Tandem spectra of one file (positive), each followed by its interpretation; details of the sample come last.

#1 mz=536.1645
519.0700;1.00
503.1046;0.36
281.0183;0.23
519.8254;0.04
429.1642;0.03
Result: Likely siloxane background ion. This scan alone may not settle the call. Eluted at 1817 s.

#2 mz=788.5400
603.5900;1.00
770.5865;0.30
184.0402;0.19 "C11H6NO2+"
604.5737;0.03
647.5726;0.02
Result: Ion formula probably C42H79NO10P+. This scan alone may not settle the call. Eluted at 1761 s.

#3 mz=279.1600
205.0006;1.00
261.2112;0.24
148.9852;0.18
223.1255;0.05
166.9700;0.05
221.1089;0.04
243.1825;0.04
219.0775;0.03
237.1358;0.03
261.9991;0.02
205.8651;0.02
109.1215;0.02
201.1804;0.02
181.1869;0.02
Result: Ion formula probably C16H23O4+. This scan alone may not settle the call. Some main peaks are unassigned, so the spectrum may be mixed. Eluted at 1684 s.

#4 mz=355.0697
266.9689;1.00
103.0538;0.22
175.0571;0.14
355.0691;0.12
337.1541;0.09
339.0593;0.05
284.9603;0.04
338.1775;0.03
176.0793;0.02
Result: Likely siloxane background ion. This scan alone may not settle the call. Eluted at 1714 s.

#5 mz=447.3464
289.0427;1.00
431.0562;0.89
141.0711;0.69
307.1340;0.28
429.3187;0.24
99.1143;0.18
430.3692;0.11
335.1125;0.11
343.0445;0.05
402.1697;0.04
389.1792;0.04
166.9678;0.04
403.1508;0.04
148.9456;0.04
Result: The ion is C28H47O4+. This scan alone may not settle the call. Some main peaks are unassigned, so the spectrum may be mixed. Eluted at 1766 s.

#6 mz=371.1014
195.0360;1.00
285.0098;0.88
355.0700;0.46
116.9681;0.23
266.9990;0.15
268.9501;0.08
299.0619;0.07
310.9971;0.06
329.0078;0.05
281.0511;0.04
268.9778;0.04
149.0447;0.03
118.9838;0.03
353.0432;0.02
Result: Likely siloxane background ion. Eluted at 1725 s.

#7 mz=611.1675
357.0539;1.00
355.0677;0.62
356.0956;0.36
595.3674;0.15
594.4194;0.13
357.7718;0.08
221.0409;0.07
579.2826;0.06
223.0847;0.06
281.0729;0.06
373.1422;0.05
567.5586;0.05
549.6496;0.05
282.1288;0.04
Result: Likely siloxane background ion. This scan alone may not settle the call. Eluted at 1720 s.

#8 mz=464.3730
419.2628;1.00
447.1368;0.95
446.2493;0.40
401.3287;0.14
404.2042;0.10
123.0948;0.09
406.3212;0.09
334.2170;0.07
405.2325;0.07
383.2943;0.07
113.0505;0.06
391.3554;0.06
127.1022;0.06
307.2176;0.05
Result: Ion formula probably C28H50NO4+. This scan alone may not settle the call. Some main peaks are unassigned, so the spectrum may be mixed. Eluted at 1805 s.

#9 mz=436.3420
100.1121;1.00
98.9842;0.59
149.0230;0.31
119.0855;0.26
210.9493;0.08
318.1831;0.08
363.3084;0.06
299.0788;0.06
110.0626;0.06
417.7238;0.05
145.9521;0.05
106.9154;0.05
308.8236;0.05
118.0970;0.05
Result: By mass alone: 119.0855 C9H11+, 100.1121 C6H14N+. Formula: undetermined. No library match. Eluted at 1742 s.

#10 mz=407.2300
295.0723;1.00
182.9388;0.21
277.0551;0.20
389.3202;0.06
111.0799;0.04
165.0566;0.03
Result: Ion formula probably C20H39O4S2+. This scan alone may not settle the call. Some main peaks are unassigned, so the spectrum may be mixed. Eluted at 1676 s.

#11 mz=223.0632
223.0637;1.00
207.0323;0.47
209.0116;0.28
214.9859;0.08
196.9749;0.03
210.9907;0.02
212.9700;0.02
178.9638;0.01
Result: Likely siloxane background ion. Eluted at 1715 s.

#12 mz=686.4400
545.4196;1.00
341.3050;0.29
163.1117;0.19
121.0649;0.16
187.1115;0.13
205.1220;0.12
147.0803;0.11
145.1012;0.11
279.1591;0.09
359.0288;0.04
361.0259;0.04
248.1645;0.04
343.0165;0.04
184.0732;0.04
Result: Losses from the precursor: C2H8NO4P to 545.4196. By mass alone: 145.1012 C11H13+, 121.0649 C8H9O+. Candidate ion formulas, none certain: C35H64N3O8S+ 0.19. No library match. Eluted at 1681 s.

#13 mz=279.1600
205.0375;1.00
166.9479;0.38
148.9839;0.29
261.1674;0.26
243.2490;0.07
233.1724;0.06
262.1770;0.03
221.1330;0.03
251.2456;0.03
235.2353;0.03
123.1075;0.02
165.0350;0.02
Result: Ion formula probably C16H23O4+. This scan alone may not settle the call. Some main peaks are unassigned, so the spectrum may be mixed. Eluted at 1794 s.

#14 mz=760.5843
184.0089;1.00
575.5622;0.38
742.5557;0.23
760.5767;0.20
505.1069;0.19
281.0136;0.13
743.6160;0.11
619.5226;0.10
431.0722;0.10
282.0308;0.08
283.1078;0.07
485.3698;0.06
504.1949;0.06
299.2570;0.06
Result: Ion formula probably C42H83NO8P+. Eluted at 1834 s.

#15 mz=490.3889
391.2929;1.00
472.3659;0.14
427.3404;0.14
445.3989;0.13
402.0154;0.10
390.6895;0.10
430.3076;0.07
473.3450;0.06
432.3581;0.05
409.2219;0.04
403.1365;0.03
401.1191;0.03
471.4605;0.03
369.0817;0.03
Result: Ion formula probably C30H52NO4+. Some main peaks are unassigned, so the spectrum may be mixed. Eluted at 1801 s.

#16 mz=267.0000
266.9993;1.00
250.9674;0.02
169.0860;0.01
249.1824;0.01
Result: Likely inorganic or metal-containing ion. This scan alone may not settle the call. Eluted at 1709 s.

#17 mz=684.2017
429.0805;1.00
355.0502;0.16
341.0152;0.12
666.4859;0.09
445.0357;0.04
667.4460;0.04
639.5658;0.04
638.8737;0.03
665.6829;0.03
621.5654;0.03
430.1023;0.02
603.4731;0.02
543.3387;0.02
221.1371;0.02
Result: Likely siloxane background ion. This scan alone may not settle the call. Eluted at 1692 s.

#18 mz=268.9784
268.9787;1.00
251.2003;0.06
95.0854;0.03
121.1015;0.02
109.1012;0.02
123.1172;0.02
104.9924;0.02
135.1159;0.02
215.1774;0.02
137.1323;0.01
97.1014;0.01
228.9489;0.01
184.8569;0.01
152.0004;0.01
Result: Formula: undetermined. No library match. Eluted at 1707 s.

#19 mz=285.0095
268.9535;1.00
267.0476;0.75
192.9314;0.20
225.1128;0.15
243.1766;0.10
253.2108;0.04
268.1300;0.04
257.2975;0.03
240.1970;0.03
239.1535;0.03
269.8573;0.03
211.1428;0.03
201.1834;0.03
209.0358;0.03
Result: Likely inorganic or metal-containing ion. This scan alone may not settle the call. Eluted at 1715 s.

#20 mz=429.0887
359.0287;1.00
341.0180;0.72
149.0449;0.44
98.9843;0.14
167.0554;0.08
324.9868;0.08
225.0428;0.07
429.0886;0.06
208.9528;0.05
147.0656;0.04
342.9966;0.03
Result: Likely siloxane background ion. Eluted at 1728 s.

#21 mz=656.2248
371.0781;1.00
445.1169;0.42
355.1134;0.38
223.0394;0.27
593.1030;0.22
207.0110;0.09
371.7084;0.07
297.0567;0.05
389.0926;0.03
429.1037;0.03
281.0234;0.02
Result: Likely siloxane background ion. This scan alone may not settle the call. Eluted at 1700 s.

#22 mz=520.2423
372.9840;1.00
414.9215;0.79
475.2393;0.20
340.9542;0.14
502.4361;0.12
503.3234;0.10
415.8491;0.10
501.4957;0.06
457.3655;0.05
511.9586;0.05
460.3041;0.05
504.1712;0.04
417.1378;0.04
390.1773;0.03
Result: Likely siloxane background ion. This scan alone may not settle the call. Eluted at 1755 s.

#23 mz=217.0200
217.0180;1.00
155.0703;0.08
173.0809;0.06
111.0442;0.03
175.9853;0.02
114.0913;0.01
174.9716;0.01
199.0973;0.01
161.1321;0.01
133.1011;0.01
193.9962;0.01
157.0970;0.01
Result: Formula: undetermined. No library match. Eluted at 1835 s.

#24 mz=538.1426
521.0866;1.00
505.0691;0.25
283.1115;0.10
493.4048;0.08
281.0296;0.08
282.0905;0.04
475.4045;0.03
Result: Likely siloxane background ion. This scan alone may not settle the call. Eluted at 1760 s.

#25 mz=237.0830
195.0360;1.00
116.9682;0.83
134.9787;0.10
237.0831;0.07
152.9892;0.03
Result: Likely calcium adduct ion: CaC8H21O3S+. Eluted at 1726 s.

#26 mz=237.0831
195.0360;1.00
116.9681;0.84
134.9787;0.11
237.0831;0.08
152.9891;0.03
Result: Likely calcium adduct ion: CaC8H21O3S+. Eluted at 1787 s.

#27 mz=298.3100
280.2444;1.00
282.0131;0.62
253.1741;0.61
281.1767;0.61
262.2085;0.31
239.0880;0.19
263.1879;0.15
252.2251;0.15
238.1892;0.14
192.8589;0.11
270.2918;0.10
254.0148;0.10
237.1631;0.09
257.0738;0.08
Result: Ion formula probably C19H40NO+. Some main peaks are unassigned, so the spectrum may be mixed. Eluted at 1745 s.

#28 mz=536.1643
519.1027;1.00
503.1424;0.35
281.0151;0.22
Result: Likely siloxane background ion. This scan alone may not settle the call. Eluted at 1753 s.

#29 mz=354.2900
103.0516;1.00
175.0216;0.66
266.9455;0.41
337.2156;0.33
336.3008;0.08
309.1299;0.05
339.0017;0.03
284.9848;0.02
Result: Likely siloxane background ion. This scan alone may not settle the call. Eluted at 1753 s.

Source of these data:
Organism or sample type: Mus musculus
Acquired on: LTQ Orbitrap Velos
Time: 7 days
Material: lung
Method: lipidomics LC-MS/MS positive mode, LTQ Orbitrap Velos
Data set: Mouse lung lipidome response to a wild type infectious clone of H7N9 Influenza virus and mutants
